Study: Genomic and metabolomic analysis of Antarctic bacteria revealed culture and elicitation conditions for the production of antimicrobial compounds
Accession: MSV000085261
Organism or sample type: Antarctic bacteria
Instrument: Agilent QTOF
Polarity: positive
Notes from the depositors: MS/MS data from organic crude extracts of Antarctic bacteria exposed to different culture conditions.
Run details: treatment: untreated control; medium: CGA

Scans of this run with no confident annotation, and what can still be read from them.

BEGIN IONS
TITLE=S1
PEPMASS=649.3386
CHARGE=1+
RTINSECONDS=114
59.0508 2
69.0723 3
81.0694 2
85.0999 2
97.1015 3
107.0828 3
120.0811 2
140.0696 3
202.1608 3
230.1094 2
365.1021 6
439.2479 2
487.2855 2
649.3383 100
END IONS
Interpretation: Mass differences fit C6H10O5 to 487.2855. Low-mass fragments fit 120.0811 C8H10N+, 97.1015 C7H13+, 85.0999 C6H13+. Possible markers: 120.0811 (phenylalanine immonium).

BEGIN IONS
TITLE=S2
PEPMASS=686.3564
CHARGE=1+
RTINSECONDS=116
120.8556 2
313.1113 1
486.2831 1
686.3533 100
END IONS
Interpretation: Tentative composition C33H53N5NaO7S+. Another ion of the same compound would help confirm this.

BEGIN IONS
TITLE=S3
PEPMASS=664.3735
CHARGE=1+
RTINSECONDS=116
120.0801 8 C8H10N+
245.1827 5
261.1681 6
273.1262 15
274.2642 6
392.2105 6
392.2489 6
420.1893 78
421.1934 19
422.1855 5 C19H28N5O4S+
533.2764 100
534.2767 51
535.2809 15
664.3698 28 C33H54N5O7S+ precursor
END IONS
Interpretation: Likely formula C33H53N5O7S ([M+H]+, ion C33H54N5O7S+). (p = 0.75).
Chance of each structure for C33H53N5O7S [M+H]+: CCC(C)C(NC(=O)C(NC(=O)C(Cc1ccccc1)NC(=O)C(CC(C)C)NC(=O)C(CCSC)NC=O)C(C)CC)C(=O)O, p=38%; other, p=62%
